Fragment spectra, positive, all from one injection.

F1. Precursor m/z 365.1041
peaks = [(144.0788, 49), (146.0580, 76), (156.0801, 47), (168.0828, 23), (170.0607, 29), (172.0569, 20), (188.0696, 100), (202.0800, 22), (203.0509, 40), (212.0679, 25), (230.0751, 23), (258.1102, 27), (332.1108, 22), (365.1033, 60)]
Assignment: Mass differences fit C6H10O5 to 203.0509. By mass alone: 156.0801 C11H10N+. Formula: undetermined. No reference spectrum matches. Eluted at 66 s.

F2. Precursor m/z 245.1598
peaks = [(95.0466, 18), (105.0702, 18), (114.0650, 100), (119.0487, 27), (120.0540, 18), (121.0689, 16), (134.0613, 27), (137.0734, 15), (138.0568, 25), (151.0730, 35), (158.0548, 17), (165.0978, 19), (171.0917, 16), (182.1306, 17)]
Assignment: By mass alone: 114.0650 C4H8N3O+. Formula: undetermined. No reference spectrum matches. Eluted at 67 s.

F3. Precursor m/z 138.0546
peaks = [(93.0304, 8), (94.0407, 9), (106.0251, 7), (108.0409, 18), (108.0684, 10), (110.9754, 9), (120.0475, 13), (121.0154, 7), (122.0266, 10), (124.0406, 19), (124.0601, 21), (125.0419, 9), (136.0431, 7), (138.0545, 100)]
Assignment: The ion is C7H8NO2+. Eluted at 69 s.

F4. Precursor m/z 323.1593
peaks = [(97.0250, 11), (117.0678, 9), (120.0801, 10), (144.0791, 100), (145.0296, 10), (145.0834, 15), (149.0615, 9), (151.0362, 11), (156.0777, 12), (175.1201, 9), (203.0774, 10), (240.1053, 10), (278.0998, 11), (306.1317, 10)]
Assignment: Tentative composition C16H23N2O5+. A better scan would help confirm this. Eluted at 73 s.

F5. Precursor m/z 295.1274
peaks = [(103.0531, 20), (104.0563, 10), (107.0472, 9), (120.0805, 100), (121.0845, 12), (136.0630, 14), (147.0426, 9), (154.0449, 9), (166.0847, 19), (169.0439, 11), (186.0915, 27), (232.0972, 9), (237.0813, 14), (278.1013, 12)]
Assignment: C14H19N2O5+; most likely C14H18N2O5 as [M+H]+. No structure assigned. Class: Carboxylic acids and derivatives. (p = 0.84). Eluted at 74 s.
Fragment ions: 103.0531 C8H7+; 120.0805 C8H10N+; 136.0630 C7H8N2O+•; 147.0426 C9H7O2+; 166.0847 C9H12NO2+; 186.0915 C12H12NO+; 232.0972 C13H14NO3+ (CH5NO2 lost); 278.1013 C14H16NO5+ (NH3 lost)
Chance of each structure for C14H18N2O5 [M+H]+: Glutamylphenylalanine, NC(CCC(=O)NC(Cc1ccccc1)C(=O)O)C(=O)O, p=0.27; Gaburedin A, O=C(O)CCCNC(=O)NC(Cc1ccccc1)C(=O)O, p=0.04; none of these, p=0.69

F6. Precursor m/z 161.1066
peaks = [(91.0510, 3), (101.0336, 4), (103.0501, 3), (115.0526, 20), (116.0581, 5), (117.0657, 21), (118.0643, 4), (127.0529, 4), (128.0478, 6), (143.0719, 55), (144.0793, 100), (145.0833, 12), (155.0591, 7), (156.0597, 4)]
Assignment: Likely Tryptamine, NCCc1c[nH]c2ccccc12 (C10H12N2, [M+H]+). (p = 0.82). Eluted at 78 s.
Fragment ions: 118.0643 C8H8N+ (C2H5N lost); 143.0719 C10H9N+•; 144.0793 C10H10N+ (NH3 lost)
Chance of each structure for C10H12N2 [M+H]+: Tryptamine, NCCc1c[nH]c2ccccc12, p=0.82; none of these, p=0.18

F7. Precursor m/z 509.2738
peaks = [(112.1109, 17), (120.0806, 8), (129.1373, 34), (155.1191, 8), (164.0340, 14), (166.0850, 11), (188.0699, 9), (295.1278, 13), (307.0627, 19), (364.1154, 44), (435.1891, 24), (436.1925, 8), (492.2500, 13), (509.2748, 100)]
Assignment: By mass alone: 129.1373 C7H17N2+, 120.0806 C8H10N+, 112.1109 C7H14N+. Ranked ion formulas (unconfirmed): C28H37N4O5+, score 0.27. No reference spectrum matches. Eluted at 81 s.

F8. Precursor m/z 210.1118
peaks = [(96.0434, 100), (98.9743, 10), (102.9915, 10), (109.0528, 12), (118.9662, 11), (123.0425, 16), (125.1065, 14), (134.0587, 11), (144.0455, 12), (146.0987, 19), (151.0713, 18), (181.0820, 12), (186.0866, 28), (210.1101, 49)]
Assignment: C11H16NO3+; most likely C11H15NO3 as [M+H]+. No structure assigned. Eluted at 91 s.

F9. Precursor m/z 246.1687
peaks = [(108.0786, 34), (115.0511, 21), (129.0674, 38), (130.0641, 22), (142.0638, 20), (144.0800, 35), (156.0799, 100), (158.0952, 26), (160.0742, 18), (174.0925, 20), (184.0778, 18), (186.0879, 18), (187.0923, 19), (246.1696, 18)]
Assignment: Formula: undetermined. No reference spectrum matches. Eluted at 95 s.

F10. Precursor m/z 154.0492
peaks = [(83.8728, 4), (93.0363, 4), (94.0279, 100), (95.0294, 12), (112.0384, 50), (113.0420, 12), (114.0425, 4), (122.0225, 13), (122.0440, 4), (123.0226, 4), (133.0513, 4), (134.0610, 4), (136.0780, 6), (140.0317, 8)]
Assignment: Mass differences fit CH4O to 122.0225, C2H2O to 112.0384, C2H4O2 to 94.0279. Ranked ion formulas (unconfirmed): C7H8NO3+, score 0.57. Assuming C7H8NO3+: peaks explained: 122.0225 C6H4NO2+, 112.0384 C5H6NO2+, 94.0279 C5H4NO+. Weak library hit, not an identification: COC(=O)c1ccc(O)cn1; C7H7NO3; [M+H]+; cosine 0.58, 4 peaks. Eluted at 95 s.

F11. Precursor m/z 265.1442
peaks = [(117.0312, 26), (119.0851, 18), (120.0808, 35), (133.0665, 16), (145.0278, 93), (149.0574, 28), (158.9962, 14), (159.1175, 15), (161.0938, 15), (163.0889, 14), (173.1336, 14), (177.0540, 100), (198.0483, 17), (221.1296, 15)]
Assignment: Mass differences fit C6H10O4 to 119.0851. By mass alone: 120.0808 C8H10N+, 119.0851 C9H11+. Formula: undetermined. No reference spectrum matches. Eluted at 97 s.

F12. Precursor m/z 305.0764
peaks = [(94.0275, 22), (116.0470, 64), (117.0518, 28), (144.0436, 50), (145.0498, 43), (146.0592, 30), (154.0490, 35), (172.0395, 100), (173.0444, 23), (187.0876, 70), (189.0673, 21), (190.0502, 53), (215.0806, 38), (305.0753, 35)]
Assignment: C14H13N2O6+; most likely C14H12N2O6 as [M+H]+. No structure assigned. (p = 0.79). Eluted at 98 s.
Fragment ions: 94.0275 C5H4NO+; 144.0436 C9H6NO+; 145.0498 C6H9O4+; 146.0592 C9H8NO+; 154.0490 C7H8NO3+; 172.0395 C10H6NO2+; 190.0502 C10H8NO3+; 215.0806 C12H11N2O2+ (C2H2O4 lost); 305.0753 C14H13N2O6+ precursor
Chance of each structure for C14H12N2O6 [M+H]+: 2-(2-oxo-1,2-dihydroquinoline-4-carboxamido)succinic acid, O=C(O)CC(NC(=O)c1cc(O)nc2ccccc12)C(=O)O, p=0.22; O=C(O)C=CC(=O)Nc1cccc(NC(=O)C=CC(=O)O)c1, p=0.12; O=C(O)CC(NC(=O)c1ccc(O)c2ncccc12)C(=O)O (in silico), p=0.03; none of these, p=0.63

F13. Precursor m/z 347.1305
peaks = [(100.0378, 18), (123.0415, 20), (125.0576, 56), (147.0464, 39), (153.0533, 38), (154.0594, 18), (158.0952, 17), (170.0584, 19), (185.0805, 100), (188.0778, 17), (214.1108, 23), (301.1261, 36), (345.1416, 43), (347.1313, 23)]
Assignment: Formula: undetermined. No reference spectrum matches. Eluted at 102 s.

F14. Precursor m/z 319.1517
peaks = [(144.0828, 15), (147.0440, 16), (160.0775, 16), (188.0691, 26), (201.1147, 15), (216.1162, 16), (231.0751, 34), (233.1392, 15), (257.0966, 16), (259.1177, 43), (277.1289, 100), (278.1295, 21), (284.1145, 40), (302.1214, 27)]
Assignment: Mass differences fit H2O + NH3 to 284.1145. Formula: undetermined. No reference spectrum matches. Eluted at 117 s.

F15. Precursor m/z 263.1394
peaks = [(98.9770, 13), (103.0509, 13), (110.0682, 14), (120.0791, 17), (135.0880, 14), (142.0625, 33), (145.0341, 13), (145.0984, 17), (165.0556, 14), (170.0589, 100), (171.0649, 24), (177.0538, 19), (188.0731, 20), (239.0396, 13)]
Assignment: Ranked ion formulas (unconfirmed): C14H19N2O3+, score 0.24. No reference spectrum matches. Eluted at 123 s.

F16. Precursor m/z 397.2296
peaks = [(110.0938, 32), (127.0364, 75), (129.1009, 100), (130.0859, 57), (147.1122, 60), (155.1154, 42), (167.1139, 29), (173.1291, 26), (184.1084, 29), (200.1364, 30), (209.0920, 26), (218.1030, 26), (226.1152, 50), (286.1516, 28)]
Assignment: By mass alone: 147.1122 C6H15N2O2+. Ranked ion formulas (unconfirmed): C19H30N6NaO2+, score 0.19. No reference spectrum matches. Eluted at 124 s.

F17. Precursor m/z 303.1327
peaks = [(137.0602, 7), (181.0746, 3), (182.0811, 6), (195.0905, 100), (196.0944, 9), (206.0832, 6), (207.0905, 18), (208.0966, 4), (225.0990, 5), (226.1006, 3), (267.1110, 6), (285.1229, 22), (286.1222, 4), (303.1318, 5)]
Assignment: Tentatively Aspergillspin B, OCC(O)C(O)CC(O)c1nccc2c1[nH]c1ccccc12 (C16H18N2O4, [M+H]+). Class: Harmala alkaloids. (p = 0.60). Eluted at 130 s.
Fragment ions: 137.0602 C8H9O2+; 182.0811 C9H12NO3+; 195.0905 C13H11N2+; 207.0905 C14H11N2+ (C2H8O4 lost); 267.1110 C16H15N2O2+ (2 H2O lost); 285.1229 C16H17N2O3+ (H2O lost); 303.1318 C16H19N2O4+ precursor
Chance of each structure for C16H18N2O4 [M+H]+: Aspergillspin B, OCC(O)C(O)CC(O)c1nccc2c1[nH]c1ccccc12, p=0.60; none of these, p=0.40

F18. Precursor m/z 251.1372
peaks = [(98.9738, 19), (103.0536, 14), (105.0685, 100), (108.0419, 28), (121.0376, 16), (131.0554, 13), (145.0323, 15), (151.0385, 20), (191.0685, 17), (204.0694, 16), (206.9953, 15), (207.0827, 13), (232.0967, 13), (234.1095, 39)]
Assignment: Tentative composition C13H19N2O3+. A better scan would help confirm this. Some main peaks are unassigned, so the spectrum may be mixed. Eluted at 134 s.

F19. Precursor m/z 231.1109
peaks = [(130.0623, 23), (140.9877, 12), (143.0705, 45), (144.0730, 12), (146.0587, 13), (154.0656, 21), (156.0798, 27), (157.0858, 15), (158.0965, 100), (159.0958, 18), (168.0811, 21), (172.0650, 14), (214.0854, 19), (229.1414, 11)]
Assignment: Tentatively Tetrahydroharman-3-carboxylic acid, CC1NC(C(=O)O)Cc2c1[nH]c1ccccc21 (C13H14N2O2, [M+H]+). A better scan would help confirm this. (p = 0.50). Eluted at 134 s.
Fragment ions: 146.0587 C9H8NO+ (C4H7NO lost); 154.0656 C11H8N+ (C2H7NO2 lost); 156.0798 C11H10N+ (C2H5NO2 lost); 158.0965 C11H12N+ (C2H3NO2 lost); 168.0811 C12H10N+ (CH5NO2 lost); 214.0854 C13H12NO2+ (NH3 lost)
Chance of each structure for C13H14N2O2 [M+H]+: Tetrahydroharman-3-carboxylic acid, CC1NC(C(=O)O)Cc2c1[nH]c1ccccc21, p=0.50; none of these, p=0.50

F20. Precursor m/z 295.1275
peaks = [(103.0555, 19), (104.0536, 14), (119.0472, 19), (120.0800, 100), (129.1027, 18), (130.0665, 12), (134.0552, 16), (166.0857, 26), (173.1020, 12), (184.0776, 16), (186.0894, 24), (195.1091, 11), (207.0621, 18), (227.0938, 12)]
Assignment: Tentative composition C14H19N2O5+. A better scan would help confirm this. Eluted at 141 s.

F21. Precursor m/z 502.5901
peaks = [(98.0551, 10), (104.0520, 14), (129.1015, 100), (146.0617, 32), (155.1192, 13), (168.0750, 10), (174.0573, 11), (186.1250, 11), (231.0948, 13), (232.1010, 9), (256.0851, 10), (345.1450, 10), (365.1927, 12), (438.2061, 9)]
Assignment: Formula: undetermined. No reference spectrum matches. Eluted at 150 s.

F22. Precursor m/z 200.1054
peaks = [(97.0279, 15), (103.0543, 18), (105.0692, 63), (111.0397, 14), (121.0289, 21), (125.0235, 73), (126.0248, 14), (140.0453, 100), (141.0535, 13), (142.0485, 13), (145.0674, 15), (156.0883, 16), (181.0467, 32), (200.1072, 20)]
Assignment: Tentative composition C13H14NO+. This spectrum alone may not be enough to confirm it. Some main peaks are unassigned, so the spectrum may be mixed. Eluted at 156 s.

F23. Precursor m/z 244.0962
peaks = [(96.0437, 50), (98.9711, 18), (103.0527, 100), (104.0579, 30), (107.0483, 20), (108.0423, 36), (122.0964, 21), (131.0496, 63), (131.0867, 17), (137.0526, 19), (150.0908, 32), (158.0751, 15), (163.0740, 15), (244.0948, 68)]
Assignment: Tentative composition C14H14NO3+. Eluted at 157 s.

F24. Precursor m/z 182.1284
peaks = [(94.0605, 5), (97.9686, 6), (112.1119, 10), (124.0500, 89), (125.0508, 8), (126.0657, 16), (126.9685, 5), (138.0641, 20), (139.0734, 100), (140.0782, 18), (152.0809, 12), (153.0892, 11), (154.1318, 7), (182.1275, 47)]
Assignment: Tentative composition C9H16N3O+. This spectrum alone may not be enough to confirm it. (p = 0.84). Eluted at 168 s.
Fragment ions: 112.1119 C7H14N+ (C2H2N2O lost); 124.0500 C5H6N3O+ (C4H10 lost); 126.0657 C5H8N3O+ (C4H8 lost); 139.0734 C6H9N3O+•; 152.0809 C7H10N3O+ (C2H6 lost); 153.0892 C7H11N3O+•; 182.1275 C9H16N3O+ precursor

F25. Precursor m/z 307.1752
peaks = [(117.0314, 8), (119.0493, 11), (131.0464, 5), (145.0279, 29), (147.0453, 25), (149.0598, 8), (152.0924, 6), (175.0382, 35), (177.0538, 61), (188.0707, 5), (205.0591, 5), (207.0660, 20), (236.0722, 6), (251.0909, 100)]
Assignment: The ion is C15H23N4O3+. Eluted at 174 s.

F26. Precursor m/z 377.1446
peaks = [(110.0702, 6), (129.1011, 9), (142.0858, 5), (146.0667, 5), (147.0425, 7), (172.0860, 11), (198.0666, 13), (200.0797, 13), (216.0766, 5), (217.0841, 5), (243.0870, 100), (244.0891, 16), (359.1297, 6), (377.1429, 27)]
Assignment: Likely Riboflavin, Cc1cc2nc3c(=O)[nH]c(=O)nc-3n(CC(O)C(O)C(O)CO)c2cc1C (C17H20N4O6, [M+H]+). Class: Pteridines and derivatives. (p = 0.88). Eluted at 175 s.
Fragment ions: 110.0702 C5H8N3+; 129.1011 C6H13N2O+; 142.0858 C7H12NO2+; 172.0860 C10H10N3+; 200.0797 C8H12N2O4+•; 216.0766 C11H10N3O2+; 377.1429 C17H21N4O6+ precursor
Chance of each structure for C17H20N4O6 [M+H]+: Riboflavin, Cc1cc2nc3c(=O)[nH]c(=O)nc-3n(CC(O)C(O)C(O)CO)c2cc1C, p=0.88; none of these, p=0.12

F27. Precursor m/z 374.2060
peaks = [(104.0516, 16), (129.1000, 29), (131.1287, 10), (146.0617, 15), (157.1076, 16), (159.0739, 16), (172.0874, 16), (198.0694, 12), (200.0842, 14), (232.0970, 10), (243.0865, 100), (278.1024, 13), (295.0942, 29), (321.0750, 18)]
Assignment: By mass alone: 131.1287 C5H15N4+. Formula: undetermined. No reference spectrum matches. Eluted at 176 s.

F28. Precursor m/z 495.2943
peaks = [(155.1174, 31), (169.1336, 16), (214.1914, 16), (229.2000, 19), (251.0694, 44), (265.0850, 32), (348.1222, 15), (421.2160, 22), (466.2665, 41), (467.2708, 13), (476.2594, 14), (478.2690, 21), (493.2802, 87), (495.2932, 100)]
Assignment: C28H39N4O4+; most likely C28H38N4O4 as [M+H]+. No structure assigned. A better scan would help confirm this. (p = 0.80). Eluted at 177 s.
Fragment ions: 155.1174 C8H15N2O+; 169.1336 C9H17N2O+; 214.1914 C11H24N3O+; 251.0694 C16H11O3+; 265.0850 C17H13O3+; 466.2665 C27H36N3O4+ (CH3N lost); 478.2690 C28H36N3O4+ (NH3 lost); 495.2932 C28H39N4O4+ precursor
Chance of each structure for C28H38N4O4 [M+H]+: O=C1CC2NCCCNCCCCN(CCCN1)C(=O)CCc1ccc(O)c(c1)Oc1ccc2cc1 (in silico), p=0.10; none of these, p=0.90

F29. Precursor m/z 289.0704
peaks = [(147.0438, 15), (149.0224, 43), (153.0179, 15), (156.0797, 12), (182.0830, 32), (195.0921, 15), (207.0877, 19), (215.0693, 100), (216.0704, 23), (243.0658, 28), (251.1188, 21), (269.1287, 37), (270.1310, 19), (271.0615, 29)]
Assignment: [M+H]+ of C15H12O6; a weak lead is Dihydrokaempferol, O=C1c2c(O)cc(O)cc2OC(c2ccc(O)cc2)C1O or something close to it. Eluted at 178 s.

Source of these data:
Source given for the study: Mus musculus
Instrument: maXis
Study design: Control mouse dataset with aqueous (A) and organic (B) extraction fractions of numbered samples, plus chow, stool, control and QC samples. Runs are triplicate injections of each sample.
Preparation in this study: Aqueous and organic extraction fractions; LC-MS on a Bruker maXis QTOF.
Extract: aqueous
Material: chow diet
Title: Mouse dataset
